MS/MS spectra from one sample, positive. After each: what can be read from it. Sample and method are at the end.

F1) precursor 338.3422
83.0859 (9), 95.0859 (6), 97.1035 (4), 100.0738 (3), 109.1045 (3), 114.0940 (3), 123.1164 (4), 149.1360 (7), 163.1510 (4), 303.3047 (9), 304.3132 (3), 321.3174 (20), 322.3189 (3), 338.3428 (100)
The ion is C22H44NO+. RT = 13.0 min

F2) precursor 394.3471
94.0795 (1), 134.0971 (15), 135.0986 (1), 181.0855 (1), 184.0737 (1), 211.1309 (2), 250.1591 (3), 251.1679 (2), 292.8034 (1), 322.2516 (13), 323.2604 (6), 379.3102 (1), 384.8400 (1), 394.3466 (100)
Tentatively DODPA, CC(C)(C)CC(C)(C)c1ccc(Nc2ccc(C(C)(C)CC(C)(C)C)cc2)cc1 (C28H43N, [M+H]+). Estimated probability 0.60. RT = 12.9 min.
Candidates for C28H43N [M+H]+, with the chance of each: DODPA, CC(C)(C)CC(C)(C)c1ccc(Nc2ccc(C(C)(C)CC(C)(C)C)cc2)cc1 (0.60) | CCC(C)CC(C)(C)c1ccc(Nc2ccc(C(C)(C)CC(C)(C)C)cc2)cc1 (0.05) | something else (0.35)
Assigned peaks: 134.0971: C9H12N+ | 322.2516: C23H32N+ loss of C5H12 | 323.2604: C23H33N+• | 394.3466: precursor

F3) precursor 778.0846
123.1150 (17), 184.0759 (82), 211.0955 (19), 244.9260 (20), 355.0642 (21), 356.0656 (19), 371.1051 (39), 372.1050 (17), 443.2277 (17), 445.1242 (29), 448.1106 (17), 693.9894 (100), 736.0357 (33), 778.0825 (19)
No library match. No confident formula. Neutral losses: C3H6 to 736.0357. RT = 12.9 min

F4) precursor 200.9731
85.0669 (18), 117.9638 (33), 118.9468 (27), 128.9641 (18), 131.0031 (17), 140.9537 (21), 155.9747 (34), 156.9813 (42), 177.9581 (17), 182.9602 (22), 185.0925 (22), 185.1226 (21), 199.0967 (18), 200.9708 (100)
Reads as inorganic or metal-containing ion. Estimated probability 0.65. RT = 12.2 min

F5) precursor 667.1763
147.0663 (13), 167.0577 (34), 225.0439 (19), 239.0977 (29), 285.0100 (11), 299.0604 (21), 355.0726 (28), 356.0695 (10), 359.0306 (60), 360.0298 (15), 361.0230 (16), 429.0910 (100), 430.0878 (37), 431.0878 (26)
Reads as siloxane background ion. Estimated probability 0.95. RT = 12.4 min

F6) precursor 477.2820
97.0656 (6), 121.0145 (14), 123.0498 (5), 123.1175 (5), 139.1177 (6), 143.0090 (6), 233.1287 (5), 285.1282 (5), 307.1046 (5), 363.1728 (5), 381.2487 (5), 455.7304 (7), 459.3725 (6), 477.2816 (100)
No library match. No confident formula. RT = 12.6 min

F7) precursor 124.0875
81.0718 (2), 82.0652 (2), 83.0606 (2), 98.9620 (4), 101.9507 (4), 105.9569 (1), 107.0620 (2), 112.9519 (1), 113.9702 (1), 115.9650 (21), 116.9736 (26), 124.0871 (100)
Best ion formula, uncertain: C6H10N3+. RT = 13.0 min

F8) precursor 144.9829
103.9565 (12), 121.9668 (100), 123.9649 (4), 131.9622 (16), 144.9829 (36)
Best ion formula, uncertain: C5H2N2NaS+. A better scan would help confirm this. Much of the strong signal is not assigned to this ion. RT = 12.5 min

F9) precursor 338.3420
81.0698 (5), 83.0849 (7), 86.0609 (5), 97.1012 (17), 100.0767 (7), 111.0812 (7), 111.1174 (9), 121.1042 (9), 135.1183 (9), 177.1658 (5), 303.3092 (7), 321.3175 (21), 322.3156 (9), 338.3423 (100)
The ion is C22H44NO+. RT = 12.5 min

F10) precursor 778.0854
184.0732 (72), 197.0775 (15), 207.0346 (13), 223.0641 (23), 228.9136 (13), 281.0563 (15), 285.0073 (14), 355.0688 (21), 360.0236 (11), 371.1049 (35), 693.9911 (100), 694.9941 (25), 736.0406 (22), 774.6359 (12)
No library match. No confident formula. Neutral losses: C3H6 to 736.0406. RT = 12.9 min

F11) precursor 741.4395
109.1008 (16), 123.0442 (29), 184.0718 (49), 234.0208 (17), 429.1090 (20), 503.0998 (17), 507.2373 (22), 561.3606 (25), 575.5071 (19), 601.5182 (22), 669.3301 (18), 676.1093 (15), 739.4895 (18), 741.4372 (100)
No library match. No confident formula. RT = 12.2 min

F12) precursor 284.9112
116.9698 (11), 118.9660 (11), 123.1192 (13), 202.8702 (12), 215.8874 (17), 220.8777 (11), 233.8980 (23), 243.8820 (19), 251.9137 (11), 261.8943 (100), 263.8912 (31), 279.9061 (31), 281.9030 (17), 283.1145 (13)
Reads as inorganic or metal-containing ion. Estimated probability 0.65. RT = 12.8 min

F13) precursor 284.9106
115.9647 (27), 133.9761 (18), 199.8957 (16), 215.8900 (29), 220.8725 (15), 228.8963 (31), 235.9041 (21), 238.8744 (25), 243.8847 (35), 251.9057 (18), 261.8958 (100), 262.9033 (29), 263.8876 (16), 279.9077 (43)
Reads as inorganic or metal-containing ion. Estimated probability 0.65. RT = 13.0 min

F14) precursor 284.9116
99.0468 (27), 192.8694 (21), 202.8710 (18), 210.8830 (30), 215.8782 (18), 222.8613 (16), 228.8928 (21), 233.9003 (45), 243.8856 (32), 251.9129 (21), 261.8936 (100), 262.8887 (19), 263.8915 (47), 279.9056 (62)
Reads as inorganic or metal-containing ion. Estimated probability 0.65. RT = 12.8 min

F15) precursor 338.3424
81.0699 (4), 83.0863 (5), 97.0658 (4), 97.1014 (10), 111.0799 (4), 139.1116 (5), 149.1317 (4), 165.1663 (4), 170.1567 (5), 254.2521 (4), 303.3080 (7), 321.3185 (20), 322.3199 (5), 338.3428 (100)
The ion is C22H44NO+. RT = 12.5 min

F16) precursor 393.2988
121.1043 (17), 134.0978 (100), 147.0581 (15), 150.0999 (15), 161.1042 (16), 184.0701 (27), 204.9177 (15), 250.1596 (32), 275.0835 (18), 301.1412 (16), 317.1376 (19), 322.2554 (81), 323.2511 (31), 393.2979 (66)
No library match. No confident formula. RT = 12.8 min

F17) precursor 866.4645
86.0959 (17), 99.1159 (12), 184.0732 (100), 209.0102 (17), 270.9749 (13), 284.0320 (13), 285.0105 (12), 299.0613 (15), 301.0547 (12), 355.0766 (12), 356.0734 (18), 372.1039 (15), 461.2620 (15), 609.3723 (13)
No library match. No confident formula. RT = 12.2 min

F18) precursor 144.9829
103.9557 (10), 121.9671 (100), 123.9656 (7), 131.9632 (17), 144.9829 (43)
Best ion formula, uncertain: C5H2N2NaS+. A better scan would help confirm this. Much of the strong signal is not assigned to this ion. RT = 12.6 min

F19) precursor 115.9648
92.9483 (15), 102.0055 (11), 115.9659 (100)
Reads as inorganic or metal-containing ion. A better scan would help confirm this. Estimated probability 0.78. RT = 12.5 min

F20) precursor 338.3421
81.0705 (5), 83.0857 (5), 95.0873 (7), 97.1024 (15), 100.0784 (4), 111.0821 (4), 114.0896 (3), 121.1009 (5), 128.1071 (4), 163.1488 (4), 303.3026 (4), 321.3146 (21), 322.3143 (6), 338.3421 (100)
The ion is C22H44NO+. A better scan would help confirm this. RT = 12.5 min

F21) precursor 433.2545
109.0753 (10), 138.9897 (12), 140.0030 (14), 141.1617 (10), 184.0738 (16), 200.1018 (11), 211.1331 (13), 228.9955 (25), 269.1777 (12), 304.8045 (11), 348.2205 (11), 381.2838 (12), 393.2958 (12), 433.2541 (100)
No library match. No confident formula. RT = 12.8 min

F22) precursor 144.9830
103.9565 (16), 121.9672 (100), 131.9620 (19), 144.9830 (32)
Best ion formula, uncertain: C5H2N2NaS+. A better scan would help confirm this. Much of the strong signal is not assigned to this ion. RT = 12.6 min

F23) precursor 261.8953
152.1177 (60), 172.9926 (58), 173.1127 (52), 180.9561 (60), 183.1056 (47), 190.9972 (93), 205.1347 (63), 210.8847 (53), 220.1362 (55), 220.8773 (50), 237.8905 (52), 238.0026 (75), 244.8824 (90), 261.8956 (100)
Best ion formula, uncertain: C4H2BrNNaO6+. A better scan would help confirm this. RT = 12.8 min

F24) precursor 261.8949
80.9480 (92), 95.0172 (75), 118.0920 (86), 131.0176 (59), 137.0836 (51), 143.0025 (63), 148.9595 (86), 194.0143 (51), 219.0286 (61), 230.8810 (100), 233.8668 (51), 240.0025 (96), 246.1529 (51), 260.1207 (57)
Best ion formula, uncertain: C4H2BrNNaO6+. A better scan would help confirm this. Much of the strong signal is not assigned to this ion. RT = 12.9 min

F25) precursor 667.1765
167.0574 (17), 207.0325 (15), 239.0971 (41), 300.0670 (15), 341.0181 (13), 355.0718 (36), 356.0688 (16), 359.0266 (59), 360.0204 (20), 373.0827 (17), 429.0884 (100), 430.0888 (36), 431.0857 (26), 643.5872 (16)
Reads as siloxane background ion. A better scan would help confirm this. Estimated probability 0.93. RT = 12.4 min

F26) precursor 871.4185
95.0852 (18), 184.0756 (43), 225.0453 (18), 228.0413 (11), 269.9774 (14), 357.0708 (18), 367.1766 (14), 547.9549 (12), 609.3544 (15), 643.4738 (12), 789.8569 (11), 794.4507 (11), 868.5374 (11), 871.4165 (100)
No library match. No confident formula. RT = 12.7 min

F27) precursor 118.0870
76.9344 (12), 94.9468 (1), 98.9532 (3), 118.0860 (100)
Best ion formula, uncertain: C5H12NO2+. A better scan would help confirm this. RT = 12.1 min

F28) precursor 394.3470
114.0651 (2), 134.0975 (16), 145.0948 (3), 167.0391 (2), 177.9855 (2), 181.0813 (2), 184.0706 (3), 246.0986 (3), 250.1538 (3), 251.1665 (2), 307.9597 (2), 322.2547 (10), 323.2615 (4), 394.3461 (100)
Best ion formula, uncertain: C28H44N+. RT = 12.9 min

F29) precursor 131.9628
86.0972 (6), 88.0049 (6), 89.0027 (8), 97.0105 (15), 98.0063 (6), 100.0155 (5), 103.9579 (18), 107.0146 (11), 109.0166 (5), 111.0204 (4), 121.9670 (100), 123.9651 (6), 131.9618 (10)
Reads as inorganic or metal-containing ion. Estimated probability 0.80. RT = 12.1 min

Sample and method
MS platform: maXis 4G
Run type: blank
Study: Nobel twin study blood plasma
Repository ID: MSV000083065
